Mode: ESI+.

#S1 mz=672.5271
vs 50-100% at m/z 133.0863 [C6H13O3+] 89.0598 [C4H9O2+].
m 4-15% at m/z 177.1124 [C8H17O4+] 91.8918 90.9766 90.0631 87.0441 [C4H7O2+] 71.0859 [C5H11+].
ID: Tentatively CCCCCCCCCCCCCCOCCOCCOCCOCCOCCOCCOCCOCCOCCOCCO or a related isomer (C34H70O11, [M+NH4]+). Likely class: Organooxygen compounds. Elutes at 389 s.
Possible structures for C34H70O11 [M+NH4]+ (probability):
CCCCCCCCCCCCCCOCCOCCOCCOCCOCCOCCOCCOCCOCCOCCO 0.54
something else 0.46

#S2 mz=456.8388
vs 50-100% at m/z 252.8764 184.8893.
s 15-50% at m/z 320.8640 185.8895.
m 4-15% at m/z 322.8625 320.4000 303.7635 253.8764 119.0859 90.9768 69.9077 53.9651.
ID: Likely inorganic or metal-containing ion. Elutes at 419 s.

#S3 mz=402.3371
vs 50-100% at m/z 121.0651 [C8H9O+] 120.0810 [C8H10N+].
s 15-50% at m/z 402.3372 [C26H44NO2+ precursor] 184.8894 166.0867 [C9H12NO2+] 138.0917 [C8H12NO+] 90.9767.
m 4-15% at m/z 269.9970 233.2867 192.8112 191.0683 139.1487 [C10H19+] 91.8928 91.8903 80.9480 69.0702 [C5H9+] 65.9377 64.9811 54.9674 52.0421.
ID: Likely formula C26H43NO2 ([M+H]+, ion C26H44NO2+). Likely class: Phenols. A better scan would help confirm this. Elutes at 410 s.

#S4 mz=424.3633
vs 50-100% at m/z 239.1490 [C10H23O6+] 149.0236 133.0861 89.0598.
s 15-50% at m/z 167.0344 121.0652 [C8H9O+] 90.9768 71.0860 [C5H11+].
m 4-15% at m/z 295.2039 268.0856 247.7755 198.0569 165.0917 [C10H13O2+] 150.9495 150.0273 135.9316 123.1170 [C9H15+] 120.1277 110.9492 95.0856 [C7H11+] 91.8917 80.9481 69.0703 [C5H9+] 62.9801 57.0705 [C4H9+] 51.9183.
ID: Likely Laureth-5, CCCCCCCCCCCCOCCOCCOCCOCCOCCO or a close isomer (C22H46O6, [M+NH4]+). Likely class: Organooxygen compounds. Elutes at 403 s.
Possible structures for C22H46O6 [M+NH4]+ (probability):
Laureth-5, CCCCCCCCCCCCOCCOCCOCCOCCOCCO 0.23
CCCCCCCCCCC(C)OCCOCCOCCOCCOCCO 0.16
CCCCCCCCCC(CC)OCCOCCOCCOCCOCCO 0.05
CCCCCCCC(CCCC)OCCOCCOCCOCCOCCO 0.04
something else 0.52

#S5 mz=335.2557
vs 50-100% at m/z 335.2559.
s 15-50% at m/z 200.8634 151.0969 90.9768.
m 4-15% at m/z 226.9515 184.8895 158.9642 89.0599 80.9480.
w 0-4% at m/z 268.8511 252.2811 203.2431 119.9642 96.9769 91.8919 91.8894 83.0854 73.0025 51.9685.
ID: Ion formula C19H36NaO3+; adduct and structure open. Another ion of the same compound would help confirm this. Elutes at 410 s.

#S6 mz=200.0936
vs 50-100% at m/z 161.0824 [C8H9N4+] 160.0747 [C8H8N4+•] 159.0667 [C8H7N4+] 118.0402 [C6H4N3+] 66.0343 [C4H4N+].
s 15-50% at m/z 200.0937 [C10H10N5+ precursor] 136.0510 120.0559 [C6H6N3+] 109.0399.
m 4-15% at m/z 179.0931 179.0069 177.0087 175.0983 173.0825 [C9H9N4+] 172.0759 138.0668 134.0719 [C7H8N3+] 133.0639 132.0560 [C7H6N3+] 130.9668 122.0716 [C6H8N3+] 121.0636 119.0607 [C7H7N2+] 119.0435 93.0449 [C5H5N2+] 90.9767 79.0293 [C4H3N2+] 67.0295 [C3H3N2+].
ID: Ion formula probably C10H10N5+. This spectrum alone may not be enough to confirm it. Elutes at 473 s.

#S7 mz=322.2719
vs 50-100% at m/z 62.0605 [C2H8NO+].
s 15-50% at m/z 185.8892.
m 4-15% at m/z 322.2721 [C18H37NNaO2+ precursor] 208.8862 167.0894 141.8168 111.0266 107.9671 90.9768 81.0701 [C6H9+] 71.0982 62.8881 55.9467.
ID: Tentatively Palmitoylethanolamide, CCCCCCCCCCCCCCCC(=O)NCCO or a related isomer (C18H37NO2, [M+Na]+). Elutes at 372 s.
Possible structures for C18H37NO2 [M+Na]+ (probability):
Palmitoylethanolamide, CCCCCCCCCCCCCCCC(=O)NCCO 0.33
something else 0.67

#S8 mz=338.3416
vs 50-100% at m/z 338.3419 [C22H44NO+ precursor] 83.0857 [C6H11+].
s 15-50% at m/z 321.3148 [C22H41O+] 303.3048 [C22H39+] 256.2630 [C16H34NO+] 135.1172 [C10H15+] 111.1170 [C8H15+] 109.1014 [C8H13+] 97.1013 [C7H13+] 95.0857 [C7H11+] 81.0700 [C6H9+] 71.0859 [C5H11+] 69.0702 [C5H9+] 57.0704 [C4H9+].
m 4-15% at m/z 163.1482 [C12H19+] 153.1273 [C10H17O+] 149.1329 [C11H17+] 142.1231 [C8H16NO+] 135.0033 125.0964 [C8H13O+] 121.1013 [C9H13+] 114.0915 [C6H12NO+] 107.0857 [C8H11+] 100.0758 [C5H10NO+] 97.0650 [C6H9O+] 85.1014 [C6H13+] 67.0546 [C5H7+] 55.0547 [C4H7+].
ID: Likely formula C22H43NO ([M+H]+, ion C22H44NO+). Elutes at 456 s.

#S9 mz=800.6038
vs 50-100% at m/z 357.2792 [C24H37O2+] 355.2636 [C24H35O2+].
s 15-50% at m/z 373.2738 [C24H37O3+] 358.2824 356.2672 109.1014 [C8H13+] 107.0856 [C8H11+] 91.8917.
m 4-15% at m/z 638.9806 477.7517 376.6736 330.8063 321.2583 [C24H33+] 275.2005 [C18H27O2+] 274.8430 247.1696 [C16H23O2+] 229.1959 [C17H25+] 215.1796 [C16H23+] 201.1642 [C15H21+] 189.1290 175.1485 [C13H19+] 161.1325 [C12H17+] 147.1169 [C11H15+] 135.1173 [C10H15+] 133.1013 [C10H13+] 105.0703 [C8H9+] 95.0855 [C7H11+] 81.0700 [C6H9+].
ID: Tentatively CC(CCC(=O)O)C1CCC2C3C(O)CC4CC(OC(=O)CCC(C)C5CCC6C7C(O)CC8CC(O)CCC8(C)C7CC(O)C56C)CCC4(C)C3CCC12C or a related isomer (C48H78O8, [M+NH4]+). Likely class: Steroids and steroid derivatives. Elutes at 373 s.
Possible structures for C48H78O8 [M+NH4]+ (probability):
CC(CCC(=O)O)C1CCC2C3C(O)CC4CC(OC(=O)CCC(C)C5CCC6C7C(O)CC8CC(O)CCC8(C)C7CC(O)C56C)CCC4(C)C3CCC12C 0.17
CC(CCC(=O)OC1CCC2(C)C(C1)CC(O)C1C2CC(O)C2(C)C(C(C)CCC(=O)O)CCC12)C1CCC2C3C(O)CC4CC(O)CCC4(C)C3CCC12C 0.11
CC(CCC(=O)OC1CCC2(C)C(C1)CC(O)C1C2CC(O)C2(C)C(C(C)CCC(=O)O)CCC12)C1CCC2C3CCC4CC(O)CCC4(C)C3CC(O)C12C 0.05
something else 0.67

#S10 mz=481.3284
vs 50-100% at m/z 481.3290 [C29H46NaO4+ precursor] 89.0598.
s 15-50% at m/z 345.2378 317.2451 [C19H34NaO2+] 283.1743 165.0911 [C10H13O2+] 133.0862 85.1013 [C6H13+] 71.0859 [C5H11+] 57.0704 [C4H9+].
m 4-15% at m/z 411.7382 349.4041 318.2482 194.9554 193.8782 177.1124 158.9648 144.1086 111.0441 [C6H7O2+] 99.8765 95.0856 [C7H11+] 93.0698 [C7H9+] 91.8920 90.9767 80.9481 73.0651 [C4H9O+] 69.0702 [C5H9+] 64.9777.
ID: Ion formula probably C29H46NaO4+. Elutes at 368 s.

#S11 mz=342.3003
vs 50-100% at m/z 86.0602 [C4H8NO+].
s 15-50% at m/z 104.0707 [C4H10NO2+] 89.0598.
m 4-15% at m/z 256.2813 219.1942 163.0754 133.0866 110.0382 105.0333 [C7H5O+] 91.8905 90.9767 87.0634 87.0442 [C4H7O2+].
ID: Likely GABA-C16:0, CCCCCCCCCCCCCCCC(=O)NCCCC(=O)O or a close isomer (C20H39NO3, [M+H]+). Elutes at 376 s.
Possible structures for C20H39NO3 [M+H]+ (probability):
GABA-C16:0, CCCCCCCCCCCCCCCC(=O)NCCCC(=O)O 0.47
N-octadecanoyl-glycine, CCCCCCCCCCCCCCCCCC(=O)NCC(=O)O 0.03
something else 0.50

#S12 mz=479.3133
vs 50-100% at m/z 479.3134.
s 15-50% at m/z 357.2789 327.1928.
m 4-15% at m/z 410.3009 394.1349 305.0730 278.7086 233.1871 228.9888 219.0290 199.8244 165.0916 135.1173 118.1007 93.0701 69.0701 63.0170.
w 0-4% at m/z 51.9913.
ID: Small ions: 165.0916 C10H13O2+, 135.1173 C10H15+, 93.0701 C7H9+, 69.0701 C5H9+. No formula scored well. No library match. Elutes at 374 s.

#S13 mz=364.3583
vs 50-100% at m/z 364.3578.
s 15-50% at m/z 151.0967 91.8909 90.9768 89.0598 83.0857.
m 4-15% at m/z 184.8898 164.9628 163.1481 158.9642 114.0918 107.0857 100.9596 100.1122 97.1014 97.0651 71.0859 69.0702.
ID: Small ions: 163.1481 C12H19+, 114.0918 C6H12NO+, 107.0857 C8H11+, 100.1122 C6H14N+, 97.1014 C7H13+, 97.0651 C6H9O+, 89.0598 C4H9O2+, 83.0857 C6H11+, 71.0859 C5H11+, 69.0702 C5H9+. No formula scored well. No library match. Elutes at 450 s.

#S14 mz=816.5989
vs 50-100% at m/z 355.2634 [C24H35O2+].
s 15-50% at m/z 356.2665.
m 4-15% at m/z 373.2738 [C24H37O3+] 337.2523 [C24H33O+] 245.1532 [C16H21O2+] 227.1431 [C16H19O+] 213.1641 [C16H21+] 145.1014 [C11H13+].
ID: Tentatively CC(CCC(=O)OC1CCC2(C)C(C1)CC(O)C1C2CC(O)C2(C)C(C(C)CCC(=O)O)CCC12)C1CCC2C3C(O)CC4CC(O)CCC4(C)C3CC(O)C12C (C48H78O9, [M+NH4]+). Elutes at 367 s.
Possible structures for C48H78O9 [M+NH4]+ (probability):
CC(CCC(=O)OC1CCC2(C)C(C1)CC(O)C1C2CC(O)C2(C)C(C(C)CCC(=O)O)CCC12)C1CCC2C3C(O)CC4CC(O)CCC4(C)C3CC(O)C12C 0.52
something else 0.48

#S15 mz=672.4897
vs 50-100% at m/z 103.0391 [C4H7O3+].
s 15-50% at m/z 133.0863 [C6H13O3+] 89.0598 [C4H9O2+] 87.0442 [C4H7O2+] 85.1013 [C6H13+] 71.0859 [C5H11+] 57.0704 [C4H9+].
m 4-15% at m/z 177.1125 [C8H17O4+] 147.0655 [C6H11O4+] 131.0706 [C6H11O3+] 117.0912 [C6H13O2+] 103.0755 [C5H11O2+] 73.0651 [C4H9O+] 59.0496 [C3H7O+].
ID: Tentatively CCCCCCCCCCCCCOCCOCCOCCOCCOCCOCCOCCOCCOCCOCC(=O)O or a related isomer (C33H66O12, [M+NH4]+). Likely class: Carboxylic acids and derivatives. Elutes at 369 s.
Possible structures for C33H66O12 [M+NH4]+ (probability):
CCCCCCCCCCCCCOCCOCCOCCOCCOCCOCCOCCOCCOCCOCC(=O)O 0.53
something else 0.47

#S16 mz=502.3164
vs 50-100% at m/z 133.1015 [C10H13+].
s 15-50% at m/z 149.0964 [C10H13O+].
m 4-15% at m/z 408.2691 225.1853 [C14H25O2+] 207.1750 [C14H23O+] 197.1909 [C13H25O+] 189.1128 [C9H17O4+] 177.0543 [C10H9O3+] 171.1018 [C9H15O3+] 165.0915 [C10H13O2+] 153.0914 [C9H13O2+] 134.1049 121.1015 [C9H13+ (*c1ccc(CCC)cc1)] 119.0859 [C9H11+ (*c1ccc(CCC)cc1)] 111.0805 [C7H11O+] 109.1014 [C8H13+] 107.0859 [C8H11+] 97.1012 [C7H13+] 95.0855 [C7H11+] 93.0701 [C7H9+] 91.8920 91.0543 [C7H7+ benzyl/tropylium] 90.9768 85.0650 [C5H9O+] 81.0700 [C6H9+] 79.0543 [C6H7+] 57.0704 [C4H9+] 57.0341 [C3H5O+].
ID: Likely CCCc1ccc(C2OC(C(O)CO)C3OC(c4ccc(CCC)cc4)OC(CCC)C3O2)cc1 (C29H40O6, [M+NH4]+). Elutes at 379 s.
Possible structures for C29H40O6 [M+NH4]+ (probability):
CCCc1ccc(C2OC(C(O)CO)C3OC(c4ccc(CCC)cc4)OC(CCC)C3O2)cc1 0.76
something else 0.24

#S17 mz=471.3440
vs 50-100% at m/z 471.3438 [C28H48NaO4+ precursor] 321.2767 [C19H38NaO2+].
s 15-50% at m/z 322.2794.
m 4-15% at m/z 279.2303 [C16H32NaO2+] 213.0888 [C12H14NaO2+] 200.9528 133.0862 91.8922 90.9767 89.0597 64.9778.
w 0-4% at m/z 430.1233 323.2834 265.7437 247.8702 211.7771 180.0909 177.1136 134.0750 121.0656 [C8H9O+] 120.0832 54.0321.
ID: Ion formula probably C28H48NaO4+. A better scan would help confirm this. Elutes at 369 s.

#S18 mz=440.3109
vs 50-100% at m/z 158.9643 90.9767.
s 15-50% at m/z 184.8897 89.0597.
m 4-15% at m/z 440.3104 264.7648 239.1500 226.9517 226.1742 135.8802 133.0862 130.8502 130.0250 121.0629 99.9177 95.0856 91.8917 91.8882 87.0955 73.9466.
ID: Small ions: 133.0862 C6H13O3+, 95.0856 C7H11+, 89.0597 C4H9O2+. No formula scored well. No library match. Elutes at 418 s.

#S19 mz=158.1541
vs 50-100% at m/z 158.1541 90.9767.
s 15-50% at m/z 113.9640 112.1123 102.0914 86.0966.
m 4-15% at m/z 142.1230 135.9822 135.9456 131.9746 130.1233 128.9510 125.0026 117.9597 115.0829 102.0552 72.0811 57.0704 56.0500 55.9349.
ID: Likely formula C9H19NO ([M+H]+, ion C9H20NO+). Elutes at 366 s.

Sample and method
Species: Homo sapiens
Mass spectrometer: Q Exactive
Study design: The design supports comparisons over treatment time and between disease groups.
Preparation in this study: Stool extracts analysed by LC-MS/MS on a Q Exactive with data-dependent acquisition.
Run details: clinical group: Crohn's disease; time: week 2; material: feces
Title: Untargeted Metabolomics Samples UCSD
